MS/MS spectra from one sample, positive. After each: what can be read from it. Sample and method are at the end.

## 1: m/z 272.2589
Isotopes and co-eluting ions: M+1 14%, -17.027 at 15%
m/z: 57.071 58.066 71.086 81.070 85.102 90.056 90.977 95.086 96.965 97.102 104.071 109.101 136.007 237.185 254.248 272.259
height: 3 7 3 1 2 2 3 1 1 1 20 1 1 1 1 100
annotation: [C4H9+] [C3H8N+] [C5H11+] [C6H9+] [C6H13+] [C3H8NO2+] - [C7H11+] - [C7H13+] [C4H10NO2+] [C8H13+] - - - [precursor]
-> [M+H]+ of C16H33NO2; probably 2-(Dodecyldimethylammonio)acetate, CCCCCCCCCCCC[N+](C)(C)CC(=O)[O-] or a near isomer. tR 754 s. Collision energy 27.5.
Ranked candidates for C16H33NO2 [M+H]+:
0.72 2-(Dodecyldimethylammonio)acetate, CCCCCCCCCCCC[N+](C)(C)CC(=O)[O-]
0.28 not listed

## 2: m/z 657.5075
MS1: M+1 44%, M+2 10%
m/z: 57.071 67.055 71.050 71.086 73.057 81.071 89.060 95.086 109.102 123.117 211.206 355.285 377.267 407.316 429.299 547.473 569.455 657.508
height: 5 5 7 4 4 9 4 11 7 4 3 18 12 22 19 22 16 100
annotation: [C4H9+] [C5H7+] [C4H7O+] [C5H11+] - [C6H9+] - [C7H11+] [C8H13+] - [C14H27O+] [C19H40NaO4+] [C21H38NaO4+] - [C25H42NaO4+] - [C35H62NaO4+ (loss of C4H8O2)] [precursor]
-> Best ion formula, uncertain: C39H70NaO6+. tR 766 s. Collision energy 27.5.

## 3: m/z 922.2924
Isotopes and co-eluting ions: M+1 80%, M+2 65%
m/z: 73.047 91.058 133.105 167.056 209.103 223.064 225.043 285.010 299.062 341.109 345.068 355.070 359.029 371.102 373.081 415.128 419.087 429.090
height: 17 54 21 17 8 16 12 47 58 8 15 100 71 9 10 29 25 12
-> Reads as siloxane background ion. tR 765 s. Collision energy 27.5.

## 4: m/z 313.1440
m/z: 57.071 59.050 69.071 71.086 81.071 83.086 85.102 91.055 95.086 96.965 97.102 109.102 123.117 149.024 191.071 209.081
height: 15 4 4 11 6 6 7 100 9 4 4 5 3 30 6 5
annotation: [C4H9+] - [C5H9+] [C5H11+] [C6H9+] [C6H11+] [C6H13+] [C7H7+] [C7H11+] - - [C8H13+] - [C8H5O3+] [C11H11O3+] [C11H13O4+]
-> [M+H]+ of C19H20O4; probably Benzyl butyl phthalate, CCCCOC(=O)c1ccccc1C(=O)OCc1ccccc1 or a near isomer. The spectrum may be mixed. tR 762 s. Collision energy 27.5.
Ranked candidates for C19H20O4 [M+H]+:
0.89 Benzyl butyl phthalate, CCCCOC(=O)c1ccccc1C(=O)OCc1ccccc1
0.11 not listed

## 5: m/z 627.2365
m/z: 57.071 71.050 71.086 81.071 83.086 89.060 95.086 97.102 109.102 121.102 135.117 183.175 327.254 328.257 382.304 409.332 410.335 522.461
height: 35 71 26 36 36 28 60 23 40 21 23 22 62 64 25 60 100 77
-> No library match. No formula scored well. Fragments with one fitting formula: 109.102 C8H13+, 97.102 C7H13+, 95.086 C7H11+, 89.060 C4H9O2+, 83.086 C6H11+, 81.071 C6H9+, 71.086 C5H11+, 71.050 C4H7O+, 57.071 C4H9+. Often a marker: 89.060 (polyethylene glycol unit); isomers are possible. The spectrum may be mixed. tR 750 s. Collision energy 27.5.

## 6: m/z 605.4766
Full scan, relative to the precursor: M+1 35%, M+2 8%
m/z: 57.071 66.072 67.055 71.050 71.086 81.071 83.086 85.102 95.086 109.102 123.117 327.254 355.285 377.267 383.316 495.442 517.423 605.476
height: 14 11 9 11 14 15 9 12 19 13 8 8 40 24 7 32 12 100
annotation: [C4H9+] - [C5H7+] [C4H7O+] [C5H11+] [C6H9+] [C6H11+] [C6H13+] [C7H11+] [C8H13+] - [C19H35O4+] [C19H40NaO4+] - - - - [precursor]
-> Likely formula C35H66O6 ([M+Na]+, ion C35H66NaO6+). tR 754 s. Collision energy 27.5.

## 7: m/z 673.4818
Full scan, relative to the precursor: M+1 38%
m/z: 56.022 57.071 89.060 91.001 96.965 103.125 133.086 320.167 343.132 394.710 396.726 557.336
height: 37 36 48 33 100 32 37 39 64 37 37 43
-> The ion is C39H70KO6+. This ion alone may not settle the call. Some main peaks are unassigned, so the spectrum may be mixed. tR 763 s. Collision energy 27.5.

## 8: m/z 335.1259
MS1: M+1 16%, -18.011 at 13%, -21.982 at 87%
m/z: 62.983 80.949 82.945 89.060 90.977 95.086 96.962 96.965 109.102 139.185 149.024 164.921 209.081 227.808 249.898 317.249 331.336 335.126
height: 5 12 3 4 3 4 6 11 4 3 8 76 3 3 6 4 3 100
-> The ion is C19H20NaO4+. This ion alone may not settle the call. tR 762 s. Collision energy 27.5.

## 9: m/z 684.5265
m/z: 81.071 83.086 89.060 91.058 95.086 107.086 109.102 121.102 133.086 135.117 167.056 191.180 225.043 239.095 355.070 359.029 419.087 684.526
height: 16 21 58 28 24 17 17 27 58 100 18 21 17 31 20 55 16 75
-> Best ion formula, uncertain: C41H72NaO6+. The spectrum may be mixed. tR 765 s. Collision energy 27.5.

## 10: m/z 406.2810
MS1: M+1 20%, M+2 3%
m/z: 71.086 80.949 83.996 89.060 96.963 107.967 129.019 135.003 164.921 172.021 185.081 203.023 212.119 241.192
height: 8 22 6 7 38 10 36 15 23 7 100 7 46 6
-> Likely formula C20H36O7 ([M+NH4]+, ion C20H40NO7+). tR 747 s. Collision energy 27.5.

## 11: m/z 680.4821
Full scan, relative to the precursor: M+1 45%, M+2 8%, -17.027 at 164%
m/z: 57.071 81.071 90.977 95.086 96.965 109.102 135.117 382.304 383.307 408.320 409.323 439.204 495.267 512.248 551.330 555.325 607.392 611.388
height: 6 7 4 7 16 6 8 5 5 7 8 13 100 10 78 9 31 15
annotation: [C4H9+] [C6H9+] - [C7H11+] - [C8H13+] - - - - - - [C30H40O4P+] - [C34H48O4P+] - [C38H56O4P+ (loss of C4H11N)] -
-> Tentatively Tris(2,4-di-tert-butylphenyl)phosphate, CC(C)(C)c1ccc(OP(=O)(Oc2ccc(C(C)(C)C)cc2C(C)(C)C)Oc2ccc(C(C)(C)C)cc2C(C)(C)C)c(C(C)(C)C)c1 or a related isomer (C42H63O4P, [M+NH4]+). tR 760 s. Collision energy 27.5.
Ranked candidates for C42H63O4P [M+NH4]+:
0.30 Tris(2,4-di-tert-butylphenyl)phosphate, CC(C)(C)c1ccc(OP(=O)(Oc2ccc(C(C)(C)C)cc2C(C)(C)C)Oc2ccc(C(C)(C)C)cc2C(C)(C)C)c(C(C)(C)C)c1
0.70 not listed

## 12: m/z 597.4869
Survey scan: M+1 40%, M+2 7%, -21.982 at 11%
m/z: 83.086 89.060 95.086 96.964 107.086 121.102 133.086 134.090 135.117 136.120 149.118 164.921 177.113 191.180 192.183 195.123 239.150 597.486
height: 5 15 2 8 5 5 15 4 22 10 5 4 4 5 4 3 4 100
annotation: [C6H11+] - [C7H11+] - [C8H11+] - - - - - - - - [C14H23+] - - - [precursor]
-> Best ion formula, uncertain: C37H66NaO4+. This ion alone may not settle the call. tR 763 s. Collision energy 27.5.

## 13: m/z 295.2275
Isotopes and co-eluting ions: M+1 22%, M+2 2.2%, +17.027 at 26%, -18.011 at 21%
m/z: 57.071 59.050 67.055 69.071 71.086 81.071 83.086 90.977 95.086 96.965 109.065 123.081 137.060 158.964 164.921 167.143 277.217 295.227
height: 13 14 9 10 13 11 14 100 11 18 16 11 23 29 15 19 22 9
annotation: [C4H9+] [C3H7O+] [C5H7+] [C5H9+] [C5H11+] [C6H9+] [C6H11+] - [C7H11+] - [C7H9O+] [C8H11O+] [C8H9O2+] - - [C11H19O+] [C18H29O2+ (loss of H2O)] [precursor]
-> Likely formula C18H30O3 ([M+H]+, ion C18H31O3+). tR 749 s. Collision energy 27.5.

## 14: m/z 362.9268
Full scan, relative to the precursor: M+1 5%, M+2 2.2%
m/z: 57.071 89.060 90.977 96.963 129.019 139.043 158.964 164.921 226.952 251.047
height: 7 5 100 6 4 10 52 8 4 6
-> Reads as salt cluster ion (C5H5O10Na6+). tR 768 s. Collision energy 27.5.

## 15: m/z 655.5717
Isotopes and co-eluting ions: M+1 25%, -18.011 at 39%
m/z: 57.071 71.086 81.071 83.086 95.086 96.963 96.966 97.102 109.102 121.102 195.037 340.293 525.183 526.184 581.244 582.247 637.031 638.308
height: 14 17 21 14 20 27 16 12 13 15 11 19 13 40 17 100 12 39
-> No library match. No formula scored well. Fragments with one fitting formula: 109.102 C8H13+, 97.102 C7H13+, 95.086 C7H11+, 83.086 C6H11+, 81.071 C6H9+, 71.086 C5H11+, 57.071 C4H9+. tR 752 s. Collision energy 27.5.

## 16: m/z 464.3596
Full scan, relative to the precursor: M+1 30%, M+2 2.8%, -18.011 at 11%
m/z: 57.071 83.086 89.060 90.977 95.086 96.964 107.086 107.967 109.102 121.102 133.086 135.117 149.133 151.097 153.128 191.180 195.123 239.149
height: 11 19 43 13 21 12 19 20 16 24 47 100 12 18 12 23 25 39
annotation: [C4H9+] [C6H11+] - - [C7H11+] - [C8H11+] - [C8H13+] - - - - [C6H15O4+] [C10H17O+] [C14H23+] [C8H19O5+] [C10H23O6+]
-> Best ion formula, uncertain: C24H50NO7+. This spectrum alone may not be enough to confirm it. tR 754 s. Collision energy 27.5.
Ranked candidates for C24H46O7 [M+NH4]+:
0.48 Tetraethylene glycol di(2-ethylhexanoate), CCCCC(CC)C(=O)OCCOCCOCCOCCOC(=O)C(CC)CCCC
0.03 2-[2-[2-(2-octanoyloxyethoxy)ethoxy]ethoxy]ethyl octanoate, CCCCCCCC(=O)OCCOCCOCCOCCOC(=O)CCCCCCC
0.49 not listed

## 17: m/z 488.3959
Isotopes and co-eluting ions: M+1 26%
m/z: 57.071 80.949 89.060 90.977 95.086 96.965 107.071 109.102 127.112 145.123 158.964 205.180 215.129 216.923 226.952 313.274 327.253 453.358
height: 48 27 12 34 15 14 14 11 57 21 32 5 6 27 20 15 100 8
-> The ion is C27H54NO6+. tR 763 s. Collision energy 27.5.

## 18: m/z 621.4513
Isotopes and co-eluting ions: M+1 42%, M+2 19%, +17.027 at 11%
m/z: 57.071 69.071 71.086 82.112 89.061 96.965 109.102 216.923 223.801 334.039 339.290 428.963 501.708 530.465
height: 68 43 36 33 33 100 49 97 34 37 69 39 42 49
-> The ion is C35H66KO6+. This ion alone may not settle the call. tR 760 s. Collision energy 27.5.

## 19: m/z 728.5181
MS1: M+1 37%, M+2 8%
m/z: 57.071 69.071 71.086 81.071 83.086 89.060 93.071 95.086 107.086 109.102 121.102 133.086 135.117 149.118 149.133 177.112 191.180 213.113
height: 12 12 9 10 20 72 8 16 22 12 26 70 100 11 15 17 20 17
annotation: [C4H9+] [C5H9+] [C5H11+] [C6H9+] [C6H11+] [C4H9O2+] [C7H9+] [C7H11+] [C8H11+] [C8H13+] - [C6H13O3+] - - - [C8H17O4+] [C14H23+] [C11H17O4+]
-> Best ion formula, uncertain: C36H74NO13+. This spectrum alone may not be enough to confirm it. tR 758 s. Collision energy 27.5.
Ranked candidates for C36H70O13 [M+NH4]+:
0.12 CCCCCCCCCC(=O)OCCOCCOCCOCCOCCOCCOCCOCCOCCOCCOC(=O)CCCCC
0.08 CCCCC(CC)C(=O)OCCOCCOCCOCCOCCOCCOCCOCCOCCOCCOC(=O)C(CC)CCCC
0.04 CCCCCCCC(=O)OCCOCCOCCOCCOCCOCCOCCOCCOCCOCCOC(=O)C(CC)CCCC
0.76 not listed

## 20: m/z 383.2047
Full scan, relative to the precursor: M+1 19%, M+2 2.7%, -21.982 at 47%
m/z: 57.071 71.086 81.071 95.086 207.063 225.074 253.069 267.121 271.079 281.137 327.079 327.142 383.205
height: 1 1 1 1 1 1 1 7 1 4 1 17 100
annotation: [C4H9+ (*CCCC)] [C5H11+] [C6H9+] [C7H11+] [C9H12NaO4+] - [C10H14NaO6+] [C12H20NaO5+] [C10H16NaO7+] [C13H22NaO5+] - [C14H24NaO7+ (loss of C4H8)] [precursor]
-> Likely Tributyl citrate, CCCCOC(=O)CC(O)(CC(=O)OCCCC)C(=O)OCCCC (C18H32O7, [M+Na]+). Likely class: Carboxylic acids and derivatives. tR 756 s. Collision energy 27.5.
Ranked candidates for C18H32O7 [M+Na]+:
0.89 Tributyl citrate, CCCCOC(=O)CC(O)(CC(=O)OCCCC)C(=O)OCCCC
0.06 tris(2-methylpropyl) 2-hydroxypropane-1,2,3-tricarboxylate, CC(C)COC(=O)CC(O)(CC(=O)OCC(C)C)C(=O)OCC(C)C
0.05 not listed

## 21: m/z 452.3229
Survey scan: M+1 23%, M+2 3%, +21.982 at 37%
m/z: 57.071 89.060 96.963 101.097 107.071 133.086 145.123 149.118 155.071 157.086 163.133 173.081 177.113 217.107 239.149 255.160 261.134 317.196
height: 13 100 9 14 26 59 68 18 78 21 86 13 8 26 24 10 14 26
annotation: [C4H9+ (*CCCC)] [C4H9O2+] - [C6H13O+ (*CCOCCCC)] [C4H11O3+] [C6H13O3+] [C8H17O2+ (*CCOCCOCCCC)] - [C8H11O3+] [C8H13O3+] [C8H19O3+ (*OCCOCCOCCCC)] [C8H13O4+] [C8H17O4+] [C10H17O5+] - - - -
-> Likely Bis[2-(2-butoxyethoxy)ethyl] hexandioate, CCCCOCCOCCOC(=O)CCCCC(=O)OCCOCCOCCCC (C22H42O8, [M+NH4]+). tR 755 s. Collision energy 27.5.
Ranked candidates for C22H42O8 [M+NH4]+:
0.72 Bis[2-(2-butoxyethoxy)ethyl] hexandioate, CCCCOCCOCCOC(=O)CCCCC(=O)OCCOCCOCCCC
0.28 not listed

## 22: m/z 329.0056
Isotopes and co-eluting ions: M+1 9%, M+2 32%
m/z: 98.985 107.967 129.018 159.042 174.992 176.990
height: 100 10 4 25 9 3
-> Best ion formula, uncertain: C9H19Cl3O4P+. What was isolated is the M+2 isotope of that ion. tR 766 s. Collision energy 27.5.

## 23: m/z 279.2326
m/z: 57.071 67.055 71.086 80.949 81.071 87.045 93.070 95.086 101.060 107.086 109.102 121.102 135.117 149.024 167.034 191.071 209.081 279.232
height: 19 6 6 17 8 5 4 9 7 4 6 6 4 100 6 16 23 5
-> The ion is C18H31O2+. This ion alone may not settle the call. Some main peaks are unassigned, so the spectrum may be mixed. The spectrum may be mixed. tR 760 s. Collision energy 27.5.

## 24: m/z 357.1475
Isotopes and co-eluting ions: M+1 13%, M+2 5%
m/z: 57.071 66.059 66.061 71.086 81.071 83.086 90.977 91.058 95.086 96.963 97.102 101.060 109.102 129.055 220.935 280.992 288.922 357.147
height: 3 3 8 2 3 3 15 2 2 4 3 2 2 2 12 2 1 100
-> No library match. No formula scored well. Fragments with one fitting formula: 109.102 C8H13+, 101.060 C5H9O2+, 97.102 C7H13+, 95.086 C7H11+, 83.086 C6H11+, 81.071 C6H9+, 71.086 C5H11+, 57.071 C4H9+. tR 766 s. Collision energy 27.5.

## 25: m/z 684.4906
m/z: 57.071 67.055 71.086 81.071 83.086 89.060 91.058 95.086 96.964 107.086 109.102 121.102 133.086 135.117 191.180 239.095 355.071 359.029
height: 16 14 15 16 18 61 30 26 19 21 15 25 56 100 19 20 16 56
annotation: [C4H9+] [C5H7+] [C5H11+] [C6H9+] [C6H11+] [C4H9O2+] - [C7H11+] - [C8H11+] [C8H13+] - [C6H13O3+] - [C14H23+] [C15H13NO2+•] - -
-> Best ion formula, uncertain: C34H70NO12+. This spectrum alone may not be enough to confirm it. The spectrum may be mixed. tR 763 s. Collision energy 27.5.

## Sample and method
Source: Homo sapiens
Instrument: Thermo Q Exactive Orbitrap
Sample metadata: clinical group: healthy; material: adipose tissue; extract: hexane phase (neutral lipids); chromatography: Reversed phase; Thermo Accucore C18 (150 x 2.1mm,2.6um); sample source: Abdominal WAT; extraction phase: HEX
Title: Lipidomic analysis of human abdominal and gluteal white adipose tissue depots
